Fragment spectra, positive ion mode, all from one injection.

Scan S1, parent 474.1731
TALL (above 40% of base peak): 345.1298 [C15H17N6O4+] | MEDIUM (10-40%): 327.1204 346.1340 | SHORT (below 10%): 132.0464 194.0652 259.1199 284.1135 302.1257 328.1207
Which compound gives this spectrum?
[M+H]+ of C20H23N7O7, probably Folinic acid, Nc1nc(=O)c2c([nH]1)NCC(CNc1ccc(C(=O)NC(CCC(=O)O)C(=O)O)cc1)N2C=O. Confidence 0.75. RT = 1.0 min.
Candidates for C20H23N7O7 [M+H]+, with the chance of each: Folinic acid, Nc1nc(=O)c2c([nH]1)NCC(CNc1ccc(C(=O)NC(CCC(=O)O)C(=O)O)cc1)N2C=O 75%; CN1C(=O)c2nc(N)nc(=O)n2CC1CNc1ccc(C(=O)NC(CCC(=O)O)C(=O)O)cc1 5%; 10-Formyltetrahydrofolate, Nc1nc2c(c(=O)[nH]1)NC(CN(C=O)c1ccc(C(=O)NC(CCC(=O)O)C(=O)O)cc1)CN2 3%; not listed 17%

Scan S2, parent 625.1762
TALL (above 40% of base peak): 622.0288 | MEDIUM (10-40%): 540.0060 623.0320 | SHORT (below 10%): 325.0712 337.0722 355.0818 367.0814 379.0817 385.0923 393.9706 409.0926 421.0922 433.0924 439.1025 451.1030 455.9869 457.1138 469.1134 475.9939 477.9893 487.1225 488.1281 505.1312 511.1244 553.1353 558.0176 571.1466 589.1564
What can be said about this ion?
Composition C28H33O16+; not identified further. Much of the strong signal is not assigned to this ion. RT = 3.5 min

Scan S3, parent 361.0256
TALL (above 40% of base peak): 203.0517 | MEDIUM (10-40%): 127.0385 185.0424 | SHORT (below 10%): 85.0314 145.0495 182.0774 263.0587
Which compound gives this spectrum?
Reads as inorganic or metal-containing ion. A better scan would help confirm this. Confidence 0.78. RT = 0.3 min

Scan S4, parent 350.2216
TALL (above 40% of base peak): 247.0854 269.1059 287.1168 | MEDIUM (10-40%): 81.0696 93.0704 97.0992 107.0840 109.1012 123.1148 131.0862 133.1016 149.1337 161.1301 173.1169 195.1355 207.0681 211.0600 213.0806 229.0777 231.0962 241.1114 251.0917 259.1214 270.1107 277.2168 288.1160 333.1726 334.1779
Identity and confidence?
By mass alone: 133.1016 C10H13+, 109.1012 C8H13+, 93.0704 C7H9+, 81.0696 C6H9+. RT = 5.2 min

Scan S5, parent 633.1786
TALL (above 40% of base peak): 633.1794 [precursor] | MEDIUM (10-40%): 303.0845 331.0999 [C12H20NaO9+] | SHORT (below 10%): 153.0182 [C7H5O4+] 177.0526 [C8H10NaO3+] 304.0900 305.0880 316.0708 325.0738 [C9H18NaO11+] 328.0499 332.1048 337.0570 340.0764 341.0292 [C17H9O8+] 359.0449 [C10H15O14+] 377.0538 395.0630 401.0825 [C18H18NaO9+] 419.0674 476.1204 483.1108 484.1172 [C19H25NaO13+•] 485.0814 487.1204 [C22H24NaO11+] 488.1212 503.0866 521.1016 631.1652
Which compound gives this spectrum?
Likely Hesperidin, COc1ccc(C2CC(=O)c3c(O)cc(OC4OC(COC5OC(C)C(O)C(O)C5O)C(O)C(O)C4O)cc3O2)cc1O or a close isomer (C28H34O15, [M+Na]+). Likely class: Flavonoids. Confidence 0.78. RT = 4.1 min.
Candidates for C28H34O15 [M+Na]+, with the chance of each: Hesperidin, COc1ccc(C2CC(=O)c3c(O)cc(OC4OC(COC5OC(C)C(O)C(O)C5O)C(O)C(O)C4O)cc3O2)cc1O 6%; COc1cc(C2CC(=O)c3c(O)cc(OC4OC(CO)C(O)C(O)C4OC4OC(C)C(O)C(O)C4O)cc3O2)ccc1O 4%; Neohesperidin, COc1ccc(C2CC(=O)c3c(O)cc(OC4OC(CO)C(O)C(O)C4OC4OC(C)C(O)C(O)C4O)cc3O2)cc1O 4%; not listed 86%

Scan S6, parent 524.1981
TALL (above 40% of base peak): 136.0753 [C8H10NO+] 165.0539 [C9H9O3+] 182.0806 [C9H12NO3+] | MEDIUM (10-40%): 123.0439 [C7H7O2+] 147.0433 [C9H7O2+] 166.0575 183.0844 | SHORT (below 10%): 119.0503 137.0777
Best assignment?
Tentative composition C21H34NO14+. Another ion of the same compound would help confirm this. Confidence 0.62. RT = 0.4 min

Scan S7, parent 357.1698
TALL (above 40% of base peak): 137.0582 145.0642 [C10H9O+] 177.0908 [C11H13O2+] | MEDIUM (10-40%): 131.0482 [C9H7O+] 162.0664 [C10H10O2+•] | SHORT (below 10%): 103.0547 [C8H7+] 115.0531 117.0706 [C9H9+] 138.0635 146.0679 163.0742 [C10H11O2+] 165.0955 178.0934 189.0921
Best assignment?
Tentative composition C21H25O5+. A better scan would help confirm this. Confidence 0.70. RT = 4.8 min

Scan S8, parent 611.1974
TALL (above 40% of base peak): 303.0862 [C16H15O6+] | MEDIUM (10-40%): 153.0180 [C7H5O4+] 304.0898 | SHORT (below 10%): 85.0289 [C4H5O2+] 129.0541 177.0544 [C10H9O3+] 179.0339 195.0285 [C9H7O5+] 219.0274 263.0550 [C13H11O6+] 301.0702 305.0921 345.0968
Best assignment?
[M+H]+ of C28H34O15; a weak lead is Hesperidin, COc1ccc(C2CC(=O)c3c(O)cc(OC4OC(COC5OC(C)C(O)C(O)C5O)C(O)C(O)C4O)cc3O2)cc1O or something close to it. Likely class: Flavonoids. Confidence 0.52. RT = 4.1 min.
Candidates for C28H34O15 [M+H]+, with the chance of each: Hesperidin, COc1ccc(C2CC(=O)c3c(O)cc(OC4OC(COC5OC(C)C(O)C(O)C5O)C(O)C(O)C4O)cc3O2)cc1O 52%; Neohesperidin, COc1ccc(C2CC(=O)c3c(O)cc(OC4OC(CO)C(O)C(O)C4OC4OC(C)C(O)C(O)C4O)cc3O2)cc1O 15%; not listed 33%

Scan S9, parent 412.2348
TALL (above 40% of base peak): 136.0607 [C5H6N5+] | MEDIUM (10-40%): 137.0607 412.2348 [precursor] | SHORT (below 10%): 367.1770
What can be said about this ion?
[M+H]+ of C22H29N5O3; best candidate, uncertain: CCCCCC(CC(=O)CCc1ccc(O)c(OC)c1)n1cnc2c(N)ncnc21. Confidence 0.65. RT = 5.0 min.
Candidates for C22H29N5O3 [M+H]+, with the chance of each: CCCCCC(CC(=O)CCc1ccc(O)c(OC)c1)n1cnc2c(N)ncnc21 65%; not listed 35%

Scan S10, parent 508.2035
TALL (above 40% of base peak): 120.0803 [C8H10N+] 166.0857 [C9H12NO2+] | MEDIUM (10-40%): 167.0898 | SHORT (below 10%): 103.0538 121.0836 131.0493 149.0594 [C9H9O2+]
Best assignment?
Tentative composition C21H34NO13+. Another ion of the same compound would help confirm this. Confidence 0.55. RT = 0.5 min

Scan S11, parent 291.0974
TALL (above 40% of base peak): 130.0647 [C9H8N+] 159.0913 [C10H11N2+] 185.0704 [C11H9N2O+] | MEDIUM (10-40%): 132.0807 [C9H10N+] 142.0652 [C10H8N+] 146.0597 [C9H8NO+] 157.0754 [C10H9N2+] 158.0827 [C10H10N2+•] 160.0936 170.0602 [C11H8NO+] 184.0748 [C12H10NO+] 188.0703 [C11H10NO2+] 227.0813 [C13H11N2O2+ (CH2O2 + H2O lost)] 245.0906 [C13H13N2O3+ (CH2O2 lost)] | SHORT (below 10%): 115.0544 118.0644 [C8H8N+] 131.0685 143.0711 144.0800 [C10H10N+] 156.0804 167.0605 [C11H7N2+] 171.0649 183.0915 186.0728 187.0839 189.0721 200.0706 [C12H10NO2+ (C2H5NO3 lost)] 201.1015 [C12H13N2O+ (C2H2O4 lost)]
Which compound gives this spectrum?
[M+H]+ of C14H14N2O5; best candidate, uncertain: Malonyltryptophan, O=C(O)CC(=O)NC(Cc1c[nH]c2ccccc12)C(=O)O. Confidence 0.66. RT = 3.5 min.
Candidates for C14H14N2O5 [M+H]+, with the chance of each: Malonyltryptophan, O=C(O)CC(=O)NC(Cc1c[nH]c2ccccc12)C(=O)O 66%; not listed 34%

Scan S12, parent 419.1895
TALL (above 40% of base peak): 419.1889 [precursor] | MEDIUM (10-40%): 202.1072 [C9H16NO4+] | SHORT (below 10%): 145.0487 203.1102 229.1256 [C7H18N4NaO3+] 273.1284 307.1051
Which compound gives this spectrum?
Tentative composition C18H28N4NaO6+. Another ion of the same compound would help confirm this. Confidence 0.68. RT = 3.4 min

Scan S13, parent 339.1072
TALL (above 40% of base peak): 147.0434 [C9H7O2+] | MEDIUM (10-40%): 119.0491 [C8H7O+] 148.0467 | SHORT (below 10%): 91.0567 120.0530 177.0538
Which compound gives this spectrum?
[M+H]+ of C16H18O8; a weak lead is 4-P-Coumaroylquinic acid, O=C(C=Cc1ccc(O)cc1)OC1C(O)CC(O)(C(=O)O)CC1O or something close to it. Confidence 0.58. RT = 3.1 min.
Candidates for C16H18O8 [M+H]+, with the chance of each: O=C(C=Cc1ccc(O)cc1)OC1CC(O)(C(=O)O)CC(O)C1O 30%; 4-P-Coumaroylquinic acid, O=C(C=Cc1ccc(O)cc1)OC1C(O)CC(O)(C(=O)O)CC1O 12%; not listed 58%

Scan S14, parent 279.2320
TALL (above 40% of base peak): 81.0706 [C6H9+] 95.0856 [C7H11+] | MEDIUM (10-40%): 67.0552 79.0556 93.0702 [C7H9+] 107.0854 [C8H11+] 109.1027 110.1043 121.1018 [C9H13+] 123.1164 [C9H15+] 131.0849 [C10H11+] 135.1161 [C10H15+] 137.0595 [C8H9O2+] 137.1315 [C10H17+] 149.1284 173.1310 | SHORT (below 10%): 91.0553 96.0896 105.0707 [C8H9+] 119.0873 145.1023 149.0951 [C10H13O+] 159.1171 279.2295 [precursor]
Identity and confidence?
Composition C18H31O2+; not identified further. A better scan would help confirm this. Confidence 0.98. RT = 7.1 min

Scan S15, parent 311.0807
TALL (above 40% of base peak): 156.0766 [C6H10N3O2+ (*Nc1cc(OC)nc(OC)n1)] | MEDIUM (10-40%): 108.0446 [C6H6NO+] 154.0611 [C6H8N3O2+ (*Nc1cc(OC)nc(OC)n1)] 156.0112 [C6H6NO2S+ (*S(=O)(=O)c1ccc(N)cc1)] 311.0804 [precursor] | SHORT (below 10%): 92.0498 [C6H6N+ (*c1ccc(N)cc1)] 109.0480 127.0492 141.0529 155.0685 157.0139 157.0471 157.0795 173.0577 218.0226 [C6H8N3O4S+ (*S(=O)(=O)Nc1cc(OC)nc(OC)n1)] 230.0808 245.1031 [C12H13N4O2+ (H2O2S lost)] 246.1064
Which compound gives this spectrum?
[M+H]+ of C12H14N4O4S, probably Sulfadimethoxine, COc1cc(NS(=O)(=O)c2ccc(N)cc2)nc(OC)n1. Confidence 0.79. RT = 4.4 min.
Candidates for C12H14N4O4S [M+H]+, with the chance of each: Sulfadimethoxine, COc1cc(NS(=O)(=O)c2ccc(N)cc2)nc(OC)n1 79%; sulphamoprine, COc1cc(OC)nc(NS(=O)(=O)c2ccc(N)cc2)n1 9%; Sulfadoxine, COc1ncnc(NS(=O)(=O)c2ccc(N)cc2)c1OC 5%; not listed 7%

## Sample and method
Source given for the study: food metagenome
Instrument: maXis
Study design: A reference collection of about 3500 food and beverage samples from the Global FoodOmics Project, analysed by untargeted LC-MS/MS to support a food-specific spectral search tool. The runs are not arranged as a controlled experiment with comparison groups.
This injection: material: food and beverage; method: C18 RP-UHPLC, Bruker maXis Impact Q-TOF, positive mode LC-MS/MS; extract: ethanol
Dataset: Global Foodomics dataset 3500
Keywords: food
